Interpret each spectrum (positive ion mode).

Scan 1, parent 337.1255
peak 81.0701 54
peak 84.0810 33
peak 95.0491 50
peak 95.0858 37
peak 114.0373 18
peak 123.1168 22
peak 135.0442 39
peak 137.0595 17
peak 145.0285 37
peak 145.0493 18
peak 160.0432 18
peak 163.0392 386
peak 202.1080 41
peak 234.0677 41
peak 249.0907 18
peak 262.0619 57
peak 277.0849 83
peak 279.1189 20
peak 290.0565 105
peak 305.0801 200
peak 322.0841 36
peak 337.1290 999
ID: By mass alone: 123.1168 C9H15+, 95.0858 C7H11+, 84.0810 C5H10N+, 81.0701 C6H9+. No formula scored well. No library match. Observed at 8.7 min.

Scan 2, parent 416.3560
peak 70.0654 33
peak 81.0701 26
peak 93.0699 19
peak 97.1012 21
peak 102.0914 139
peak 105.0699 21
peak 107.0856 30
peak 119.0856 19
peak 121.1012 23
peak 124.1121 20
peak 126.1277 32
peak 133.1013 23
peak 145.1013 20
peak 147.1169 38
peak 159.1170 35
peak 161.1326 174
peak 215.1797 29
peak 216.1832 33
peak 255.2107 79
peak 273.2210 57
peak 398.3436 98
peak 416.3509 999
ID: By mass alone: 161.1326 C12H17+, 159.1170 C12H15+, 147.1169 C11H15+, 145.1013 C11H13+, 133.1013 C10H13+, 126.1277 C8H16N+, 124.1121 C8H14N+, 121.1012 C9H13+, 119.0856 C9H11+, 107.0856 C8H11+, 105.0699 C8H9+, 102.0914 C5H12NO+, 97.1012 C7H13+, 93.0699 C7H9+, 81.0701 C6H9+, 70.0654 C4H8N+. Often a marker: 70.0654 (proline immonium); isomers are possible. Formula candidates: C24H50NO2S+ (83% of fragment height). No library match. Observed at 8.8 min.

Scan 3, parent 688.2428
peak 103.0542 92 C8H7+
peak 119.0492 47 C8H7O+
peak 131.0492 247 C9H7O+
peak 137.0597 424 C8H9O2+
peak 147.0441 62 C9H7O2+
peak 148.0518 55
peak 151.0391 714 C8H7O3+
peak 163.0754 182 C10H11O2+
peak 165.0548 37
peak 167.0704 92 C9H11O3+
peak 173.0598 36
peak 175.0755 56 C11H11O2+
peak 179.0703 37
peak 181.0495 177 C9H9O4+
peak 191.0703 999 C11H11O3+
peak 193.0319 155 C10H9O2S+
peak 203.0703 39
peak 209.0808 42 C11H13O4+
peak 233.0806 40 C13H13O4+
peak 263.0913 144 C14H15O5+
peak 355.1180 89 C20H19O6+
peak 387.1440 221 C21H23O7+
ID: Best ion formula, uncertain: C34H42NO12S+. Estimated probability 0.53. Observed at 8.8 min.

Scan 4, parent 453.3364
peak 81.0700 74 C6H9+
peak 93.0699 73 C7H9+
peak 95.0855 133 C7H11+
peak 105.0698 96 C8H9+
peak 107.0855 134 C8H11+
peak 109.1012 88 C8H13+
peak 119.0855 175 C9H11+
peak 121.1012 114 C9H13+
peak 133.1012 116 C10H13+
peak 145.1012 132 C11H13+
peak 159.1170 133 C12H15+
peak 161.1326 73 C12H17+
peak 175.1483 83 C13H19+
peak 187.1482 132 C14H19+
peak 189.1638 176 C14H21+
peak 201.1638 205 C15H21+
peak 213.1638 77 C16H21+
peak 215.1796 71 C16H23+
peak 219.1745 105 C15H23O+
peak 291.1562 999
peak 407.3310 145 C29H43O+ (loss of CH2O2)
peak 453.3366 73 precursor
ID: Ion formula C30H45O3+; adduct and structure open. Estimated probability 1.00. Observed at 8.8 min.

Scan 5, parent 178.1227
peak 90.0421 25
peak 91.0543 440 C7H7+ (loss of C4H9NO)
peak 117.0336 19
peak 118.0368 74
peak 119.0492 784 C8H7O+ (loss of C3H9N)
peak 145.0286 18
peak 146.0318 133
peak 150.0536 53
peak 150.0638 22
peak 172.9526 83
peak 178.1227 999 precursor
ID: Ion formula C11H16NO+; adduct and structure open. A better scan would help confirm this. Estimated probability 0.98. Observed at 8.8 min.
Possible structures for C11H16NO [M]+ (probability): 22% (2-formylphenyl)methyl-trimethylazanium, C[N+](C)(C)Cc1ccccc1C=O | 6% [(E)-2-(4-hydroxyphenyl)ethenyl]-trimethylazanium, C[N+](C)(C)C=Cc1ccc(O)cc1 | 5% trimethyl(phenacyl)azanium, C[N+](C)(C)CC(=O)c1ccccc1 | 4% trimethyl-(4-methylbenzoyl)azanium, Cc1ccc(C(=O)[N+](C)(C)C)cc1 | 63% something else

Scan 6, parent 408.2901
peak 91.0543 16 C7H7+
peak 93.0700 56 C7H9+
peak 95.0855 14 C7H11+
peak 107.0856 42 C8H11+
peak 112.1121 23 C7H14N+
peak 121.0649 76 C8H9O+
peak 121.1013 18 C9H13+
peak 124.1118 19 C8H14N+
peak 133.1012 24 C10H13+
peak 135.0801 17 C9H11O+
peak 142.1227 43 C8H16NO+
peak 145.1014 21 C11H13+
peak 147.0805 74 C10H11O+
peak 159.0808 23 C11H11O+
peak 159.1170 20 C12H15+
peak 161.0957 17 C11H13O+
peak 171.0805 99 C12H11O+
peak 173.0963 102 C12H13O+
peak 185.0959 14 C13H13O+
peak 201.1267 14 C14H17O+
peak 267.1744 171 C19H23O+ (loss of C8H15NO)
peak 408.2901 999 precursor
ID: Ion C27H38NO2+, likely [M+H]+ of C27H37NO2; structure open. Estimated probability 0.87. Observed at 8.8 min.

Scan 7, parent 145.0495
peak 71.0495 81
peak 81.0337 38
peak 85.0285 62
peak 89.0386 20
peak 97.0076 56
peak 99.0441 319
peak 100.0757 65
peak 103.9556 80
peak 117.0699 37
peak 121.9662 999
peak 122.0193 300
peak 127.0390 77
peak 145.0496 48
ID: Ion formula C6H9O4+; adduct and structure open. Possibly formed in the source. Some main peaks are unassigned, so the spectrum may be mixed. Observed at 8.9 min.

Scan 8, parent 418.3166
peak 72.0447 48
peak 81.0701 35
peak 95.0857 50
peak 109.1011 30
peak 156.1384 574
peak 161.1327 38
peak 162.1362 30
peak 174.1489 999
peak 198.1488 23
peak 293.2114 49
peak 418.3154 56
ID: Formula candidates: C22H44NO6+ (78% of fragment height). Under C22H44NO6+: peaks explained: 174.1489 C9H20NO2+, 156.1384 C9H18NO+, 95.0857 C7H11+. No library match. Observed at 8.9 min.

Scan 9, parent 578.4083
peak 70.0654 49 C4H8N+
peak 81.0700 32 C6H9+
peak 85.0285 42 C4H5O2+
peak 91.0390 34 C3H7O3+
peak 97.0285 37 C5H5O2+
peak 105.0699 40 C8H9+
peak 107.0855 35 C8H11+
peak 114.0914 30 C6H12NO+
peak 124.1121 31 C8H14N+
peak 126.1277 45 C8H16N+
peak 145.1013 40 C11H13+
peak 147.1168 68 C11H15+
peak 159.1169 50 C12H15+
peak 161.1325 221 C12H17+
peak 162.1359 38
peak 173.1325 35 C13H17+
peak 255.2106 141 C19H27+
peak 256.2141 36
peak 273.2210 96 C19H29O+
peak 274.2244 105
peak 560.3947 94 C33H54NO6+ (loss of H2O)
peak 578.4054 999 precursor
ID: [M+H]+ of C33H55NO7; a weak lead is CC1CCC2(NC1)OC1CC3C4CCC5CC(OC6OC(CO)C(O)C(O)C6O)CCC5(C)C4CCC3(C)C1C2C or something close to it. A better scan would help confirm this. Estimated probability 0.57. Observed at 9.0 min.
Possible structures for C33H55NO7 [M+H]+ (probability): 57% CC1CCC2(NC1)OC1CC3C4CCC5CC(OC6OC(CO)C(O)C(O)C6O)CCC5(C)C4CCC3(C)C1C2C | 43% something else

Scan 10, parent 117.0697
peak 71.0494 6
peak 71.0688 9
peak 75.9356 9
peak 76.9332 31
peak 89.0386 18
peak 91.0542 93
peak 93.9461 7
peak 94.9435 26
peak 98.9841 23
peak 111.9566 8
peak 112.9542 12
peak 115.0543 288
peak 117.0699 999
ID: Ion formula C9H9+; adduct and structure open. Observed at 9.0 min.

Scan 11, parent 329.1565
peak 80.0233 53
peak 81.0700 43 C6H9+
peak 84.0808 27
peak 93.0699 24 C7H9+
peak 95.0471 65 C4H8NaO+
peak 95.0855 25 C7H11+
peak 105.0703 38 C8H9+
peak 107.0855 41 C8H11+
peak 109.0648 23 C7H9O+
peak 112.1120 132
peak 123.0414 152 C5H8NaO2+
peak 125.0209 52 C4H6NaO3+
peak 129.1386 54
peak 137.0575 168 C6H10NaO2+ (loss of C8H16O5)
peak 138.0653 22
peak 165.0524 43 C7H10NaO3+ (loss of C7H16O4)
peak 181.0832 86 C8H14NaO3+ (loss of C6H12O4)
peak 183.0630 226 C7H12NaO4+ (loss of C7H14O3)
peak 184.1696 49
peak 197.0782 114 C8H14NaO4+ (loss of C6H12O3)
peak 255.1199 276 C11H20NaO5+ (loss of C3H6O2)
peak 329.1567 999 precursor
ID: Ion C14H26NaO7+, likely [M+Na]+ of C14H26O7; structure open. Estimated probability 0.79. Observed at 9.0 min.

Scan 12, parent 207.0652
peak 91.0542 798 C7H7+ (loss of C4H4O4)
peak 93.0701 100 C7H9+ (loss of C4H2O4)
peak 95.0856 237
peak 105.0699 149 C8H9+ (loss of C3H2O4)
peak 107.0854 122 C8H11+ (loss of C3O4)
peak 115.9642 339
peak 119.0492 999 C8H7O+ (loss of C3H4O3)
peak 119.0856 169 C9H11+ (loss of C2O4)
peak 123.0803 118 C8H11O+ (loss of C3O3)
peak 133.1012 146
peak 133.9748 232
peak 147.0441 833 C9H7O2+ (loss of C2H4O2)
peak 147.1170 104
peak 149.0961 270
peak 151.0749 108 C9H11O2+ (loss of C2O2)
peak 161.1327 138
peak 164.0468 185 C9H8O3+•
peak 175.0391 812 C10H7O3+ (loss of CH4O)
peak 179.0703 226 C10H11O3+ (loss of CO)
peak 189.1276 110
peak 192.0419 186 C10H8O4+•
peak 207.0652 697 precursor
ID: Ion formula C11H11O4+; adduct and structure open. A better scan would help confirm this. Estimated probability 0.98. Observed at 9.1 min.

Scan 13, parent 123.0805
peak 70.0128 41
peak 79.0180 248 C5H3O+ (loss of C3H8)
peak 79.0545 30 C6H7+ (loss of C2H4O)
peak 80.0496 14
peak 81.0700 218 C6H9+ (loss of C2H2O)
peak 82.0138 14
peak 88.0232 150
peak 93.0700 12 C7H9+ (loss of CH2O)
peak 95.0491 43 C6H7O+ (loss of C2H4)
peak 95.0856 94 C7H11+ (loss of CO)
peak 96.0444 11
peak 97.0283 7
peak 100.0244 253
peak 105.0701 16 C8H9+ (loss of H2O)
peak 108.0571 16
peak 118.0349 107
peak 123.0805 999 precursor
ID: Ion C8H11O+, likely [M+H]+ of C8H10O; structure open. Estimated probability 1.00. Observed at 9.1 min.
Possible structures for C8H10O [M+H]+ (probability): 13% 4-Ethylphenol, CCc1ccc(O)cc1 | 5% 1-Phenylethanol, CC(O)c1ccccc1 | 4% 2-Methylbenzyl alcohol, Cc1ccccc1CO | 3% 2,6-Xylenol, Cc1cccc(C)c1O | 75% something else

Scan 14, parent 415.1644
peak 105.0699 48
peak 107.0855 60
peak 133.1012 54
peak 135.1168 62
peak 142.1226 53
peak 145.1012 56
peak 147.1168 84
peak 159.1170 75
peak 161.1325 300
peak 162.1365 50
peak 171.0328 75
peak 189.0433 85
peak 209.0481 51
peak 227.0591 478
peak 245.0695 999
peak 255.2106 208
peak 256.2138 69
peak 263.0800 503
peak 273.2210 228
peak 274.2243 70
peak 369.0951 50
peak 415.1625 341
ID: By mass alone: 161.1325 C12H17+, 159.1170 C12H15+, 147.1168 C11H15+, 145.1012 C11H13+, 135.1168 C10H15+, 133.1012 C10H13+, 107.0855 C8H11+. No formula scored well. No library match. Observed at 9.1 min.

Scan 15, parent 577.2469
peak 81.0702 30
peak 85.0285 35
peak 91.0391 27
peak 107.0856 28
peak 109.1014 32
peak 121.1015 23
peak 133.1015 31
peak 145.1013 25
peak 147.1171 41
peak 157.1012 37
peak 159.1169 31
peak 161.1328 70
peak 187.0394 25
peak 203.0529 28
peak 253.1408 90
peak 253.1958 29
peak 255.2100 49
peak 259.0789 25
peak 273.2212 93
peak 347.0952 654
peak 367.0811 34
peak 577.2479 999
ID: Neutral losses: C12H20O10 to 253.1408. By mass alone: 161.1328 C12H17+, 157.1012 C12H13+, 147.1171 C11H15+, 85.0285 C4H5O2+. No formula scored well. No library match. Observed at 9.1 min.

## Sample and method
Species: Solanum lycopersicum
Acquired on: Q Exactive
Material: Seedling
Time: 2 days post planting
Extract: methanol-water (1:1)
Method: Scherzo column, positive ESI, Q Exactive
Study: Tomato Endophyte Positive Mode
